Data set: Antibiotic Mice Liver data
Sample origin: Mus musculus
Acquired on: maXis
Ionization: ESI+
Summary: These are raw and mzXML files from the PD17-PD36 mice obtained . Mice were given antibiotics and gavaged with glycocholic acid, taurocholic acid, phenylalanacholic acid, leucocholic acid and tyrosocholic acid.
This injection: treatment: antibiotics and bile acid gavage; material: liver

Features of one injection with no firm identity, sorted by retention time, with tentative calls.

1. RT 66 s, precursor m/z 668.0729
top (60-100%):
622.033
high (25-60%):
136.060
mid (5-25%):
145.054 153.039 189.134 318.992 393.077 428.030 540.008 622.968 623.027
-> Neutral losses: C2H6O to 622.033.

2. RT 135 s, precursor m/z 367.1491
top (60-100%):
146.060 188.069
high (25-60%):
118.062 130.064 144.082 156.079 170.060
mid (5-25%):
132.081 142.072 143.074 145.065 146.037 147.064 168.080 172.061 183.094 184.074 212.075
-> Likely 1-beta-D-Glucopyranosyl-L-tryptophan, NC(Cc1cn(C2OC(CO)C(O)C(O)C2O)c2ccccc12)C(=O)O or a close isomer (C17H22N2O7, [M+H]+). Class: Nucleoside and nucleotide analogues.
Peaks:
  212.075 C6H14NO7+
  188.069 C11H10NO2+
  184.074 C12H10NO+
  170.060 C11H8NO+
  168.080 C12H10N+
  156.079 C11H10N+
  146.060 C9H8NO+
  145.065 C10H9O+
  132.081 C9H10N+
  130.064 C9H8N+
Chance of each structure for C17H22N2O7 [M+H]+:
  1-beta-D-Glucopyranosyl-L-tryptophan, NC(Cc1cn(C2OC(CO)C(O)C(O)C2O)c2ccccc12)C(=O)O (0.33)
  Tryptophan 2-C-mannoside, NC(Cc1c(C2OC(CO)C(O)C(O)C2O)[nH]c2ccccc12)C(=O)O (0.25)
  NC(Cc1c[nH]c2ccccc12)C(=O)OC1C(O)OC(CO)C(O)C1O (0.05)
  O=C(O)C(Cc1c[nH]c2ccccc12)NC1OC(CO)C(O)C(O)C1O (0.03)
  other (0.34)

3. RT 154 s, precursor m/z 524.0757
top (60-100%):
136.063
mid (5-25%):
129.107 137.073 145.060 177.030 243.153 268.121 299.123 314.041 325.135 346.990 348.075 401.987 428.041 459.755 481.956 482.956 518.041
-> By mass alone: 145.060 C5H9N2O3+.

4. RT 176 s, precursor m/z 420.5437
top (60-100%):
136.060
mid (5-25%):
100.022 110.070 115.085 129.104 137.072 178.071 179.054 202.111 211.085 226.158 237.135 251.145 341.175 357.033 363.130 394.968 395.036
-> By mass alone: 110.070 C5H8N3+.

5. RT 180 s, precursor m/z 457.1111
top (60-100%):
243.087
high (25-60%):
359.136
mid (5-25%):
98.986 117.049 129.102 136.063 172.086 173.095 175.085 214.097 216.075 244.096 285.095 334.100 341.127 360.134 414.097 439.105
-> [M+H]+ of C17H21N4O9P, probably flavin mononucleotide, Cc1cc2nc3c(O)nc(=O)nc-3n(CC(O)C(O)C(O)COP(=O)(O)O)c2cc1C. Class: Pteridines and derivatives.
Peaks:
  359.136 C17H19N4O5+ loss of H3PO4
  341.127 C15H22N2O5P+
  244.096 C14H14NO3+
  216.075 C11H10N3O2+
  172.086 C10H10N3+
  129.102 C6H13N2O+
Chance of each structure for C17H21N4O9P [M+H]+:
  flavin mononucleotide, Cc1cc2nc3c(O)nc(=O)nc-3n(CC(O)C(O)C(O)COP(=O)(O)O)c2cc1C (0.79)
  Cc1cc2nc3c(=O)[nH]c(=O)nc-3n(CC(O)C(OP(=O)(O)O)C(O)CO)c2cc1C (0.06)
  Cc1ccc2c(nc3c(=O)[nH]c(=O)nc-3n2CC(O)C(O)C(O)COP(=O)(O)O)c1C (0.05)
  Cc1cc2nc3c(=O)[nH]c(=O)nc-3n(CC(O)C(O)C(CO)OP(=O)(O)O)c2cc1C (0.05)
  other (0.05)

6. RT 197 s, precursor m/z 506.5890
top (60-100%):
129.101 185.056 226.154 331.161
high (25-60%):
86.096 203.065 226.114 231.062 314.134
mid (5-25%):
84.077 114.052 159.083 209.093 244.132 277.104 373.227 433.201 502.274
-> By mass alone: 86.096 C5H12N+. Possible markers: 86.096 (leucine or isoleucine immonium).

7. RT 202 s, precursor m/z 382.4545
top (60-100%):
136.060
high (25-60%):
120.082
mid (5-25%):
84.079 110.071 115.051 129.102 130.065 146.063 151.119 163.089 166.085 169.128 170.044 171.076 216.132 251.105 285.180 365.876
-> By mass alone: 130.065 C9H8N+.

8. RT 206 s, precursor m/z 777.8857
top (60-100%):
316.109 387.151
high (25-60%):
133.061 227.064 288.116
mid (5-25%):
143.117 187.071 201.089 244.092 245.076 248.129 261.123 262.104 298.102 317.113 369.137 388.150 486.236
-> Not annotated.

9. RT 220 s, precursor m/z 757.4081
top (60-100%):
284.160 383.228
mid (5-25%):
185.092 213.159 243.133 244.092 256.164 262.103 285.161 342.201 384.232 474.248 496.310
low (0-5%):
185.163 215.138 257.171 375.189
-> Unknown.

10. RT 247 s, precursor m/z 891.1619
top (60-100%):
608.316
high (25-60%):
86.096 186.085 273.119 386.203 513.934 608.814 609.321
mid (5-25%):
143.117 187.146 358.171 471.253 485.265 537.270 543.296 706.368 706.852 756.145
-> By mass alone: 86.096 C5H12N+. Possible markers: 86.096 (leucine or isoleucine immonium).

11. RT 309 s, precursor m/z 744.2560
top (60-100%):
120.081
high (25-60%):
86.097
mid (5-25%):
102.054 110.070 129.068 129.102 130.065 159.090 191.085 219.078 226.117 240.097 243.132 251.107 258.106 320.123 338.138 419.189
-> By mass alone: 130.065 C9H8N+, 129.102 C6H13N2O+, 120.081 C8H10N+, 110.070 C5H8N3+, 102.054 C4H8NO2+, 86.097 C5H12N+. Possible markers: 120.081 (phenylalanine immonium), 86.097 (leucine or isoleucine immonium).

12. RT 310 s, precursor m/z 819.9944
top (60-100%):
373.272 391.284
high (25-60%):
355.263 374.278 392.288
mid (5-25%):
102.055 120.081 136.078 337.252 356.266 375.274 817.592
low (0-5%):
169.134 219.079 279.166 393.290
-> By mass alone: 120.081 C8H10N+, 102.055 C4H8NO2+. Possible markers: 120.081 (phenylalanine immonium).

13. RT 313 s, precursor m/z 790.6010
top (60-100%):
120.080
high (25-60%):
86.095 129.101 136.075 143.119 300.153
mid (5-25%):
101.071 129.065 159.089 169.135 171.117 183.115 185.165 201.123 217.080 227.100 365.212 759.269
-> By mass alone: 171.117 C13H15+, 129.065 C5H9N2O2+, 120.080 C8H10N+, 101.071 C4H9N2O+, 86.095 C5H12N+. Possible markers: 120.080 (phenylalanine immonium), 86.095 (leucine or isoleucine immonium).

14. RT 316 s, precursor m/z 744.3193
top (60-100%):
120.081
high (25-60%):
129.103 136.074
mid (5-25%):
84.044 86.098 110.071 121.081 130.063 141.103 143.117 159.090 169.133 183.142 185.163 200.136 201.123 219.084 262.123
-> By mass alone: 169.133 C9H17N2O+, 120.081 C8H10N+, 84.044 C4H6NO+. Possible markers: 120.081 (phenylalanine immonium), 84.044 (glutamate or glutamine fragment).

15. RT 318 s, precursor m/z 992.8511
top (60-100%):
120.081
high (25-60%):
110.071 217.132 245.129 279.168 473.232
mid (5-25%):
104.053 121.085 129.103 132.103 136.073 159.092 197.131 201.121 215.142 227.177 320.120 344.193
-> By mass alone: 129.103 C6H13N2O+, 120.081 C8H10N+. Possible markers: 120.081 (phenylalanine immonium).

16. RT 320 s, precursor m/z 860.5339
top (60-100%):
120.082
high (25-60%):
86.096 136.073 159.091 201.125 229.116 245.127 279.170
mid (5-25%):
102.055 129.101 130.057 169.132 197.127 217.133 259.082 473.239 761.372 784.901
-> By mass alone: 159.091 C10H11N2+, 102.055 C4H8NO2+, 86.096 C5H12N+. Possible markers: 159.091 (tryptophan immonium), 86.096 (leucine or isoleucine immonium).

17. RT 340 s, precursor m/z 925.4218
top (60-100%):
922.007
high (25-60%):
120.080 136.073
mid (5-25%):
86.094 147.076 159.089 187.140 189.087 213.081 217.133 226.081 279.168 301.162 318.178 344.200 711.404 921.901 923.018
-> By mass alone: 120.080 C8H10N+. Possible markers: 120.080 (phenylalanine immonium).

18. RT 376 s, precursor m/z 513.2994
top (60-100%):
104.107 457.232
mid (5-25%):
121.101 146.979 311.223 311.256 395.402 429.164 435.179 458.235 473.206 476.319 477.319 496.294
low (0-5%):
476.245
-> By mass alone: 121.101 C9H13+, 104.107 C5H14NO+. Possible markers: 104.107 (choline).

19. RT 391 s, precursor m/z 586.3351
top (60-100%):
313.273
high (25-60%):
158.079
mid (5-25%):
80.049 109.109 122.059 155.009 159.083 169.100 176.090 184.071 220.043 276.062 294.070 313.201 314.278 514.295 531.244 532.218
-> Tentative composition C26H53NO11P+. This scan alone may not settle the call.
Peaks:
  313.273 C19H37O3+
  313.201 C17H29O5+
  276.062 C10H15NO6P+
  184.071 C9H12O4+•
  176.090 C7H14NO4+
  169.100 C13H13+
  122.059 C7H8NO+
  80.049 C5H6N+

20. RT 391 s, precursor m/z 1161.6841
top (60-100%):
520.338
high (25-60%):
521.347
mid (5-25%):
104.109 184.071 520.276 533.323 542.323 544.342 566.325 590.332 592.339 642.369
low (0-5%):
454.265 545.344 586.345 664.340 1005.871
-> Tentative composition C60H104N2NaO14P2+. This ion alone may not settle the call. Much of the strong signal is not assigned to this ion.

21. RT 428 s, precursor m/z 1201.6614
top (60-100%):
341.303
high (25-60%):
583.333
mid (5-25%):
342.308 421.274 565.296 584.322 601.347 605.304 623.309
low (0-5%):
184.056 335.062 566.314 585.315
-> Tentative composition C54H107O24P2+.
Peaks:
  421.274 C28H37O3+
  341.303 C21H41O3+

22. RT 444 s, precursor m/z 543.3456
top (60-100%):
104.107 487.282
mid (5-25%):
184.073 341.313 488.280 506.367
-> Neutral losses: C4H8 to 487.282. By mass alone: 104.107 C5H14NO+. Possible markers: 104.107 (choline).

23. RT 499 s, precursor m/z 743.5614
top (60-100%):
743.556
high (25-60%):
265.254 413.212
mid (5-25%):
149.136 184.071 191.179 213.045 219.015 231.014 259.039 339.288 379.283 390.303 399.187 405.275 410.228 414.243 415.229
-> Unknown.

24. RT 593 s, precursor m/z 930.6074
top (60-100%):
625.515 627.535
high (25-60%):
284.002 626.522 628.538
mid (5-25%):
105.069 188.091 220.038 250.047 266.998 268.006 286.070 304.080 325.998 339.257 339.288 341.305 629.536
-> Ion C49H89NO13P+, likely [M+H]+ of C49H88NO13P; structure open. Class: Glycerophospholipids.
Peaks:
  627.535 C41H71O4+
  341.305 C21H41O3+
  339.288 C21H39O3+
  286.070 C15H12NO5+
  268.006 C3H11NO11P+
  250.047 C8H13NO6P+
  188.091 C8H14NO4+
  105.069 C8H9+
Chance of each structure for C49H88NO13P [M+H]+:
  CCCCCC=CCC=CCC=CCC=CCCCC(=O)OC(COC(=O)CCCCCCCCCCCCCCCCC)COP(=O)(O)OCCNCC1(O)OCC(O)C(O)C1O (0.30)
  other (0.70)

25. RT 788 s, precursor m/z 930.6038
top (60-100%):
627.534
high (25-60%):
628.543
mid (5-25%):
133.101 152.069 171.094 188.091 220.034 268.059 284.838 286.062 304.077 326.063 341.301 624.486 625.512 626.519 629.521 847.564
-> Tentative composition C49H89NO13P+. Class: Glycerophospholipids.
Peaks:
  847.564 C45H84O12P+ loss of C4H5NO
  628.543 C37H75NO4P+
  627.534 C41H71O4+
  304.077 C8H19NO9P+
  286.062 C15H13NO3P+
  188.091 C8H14NO4+
  152.069 C8H10NO2+
  133.101 C10H13+
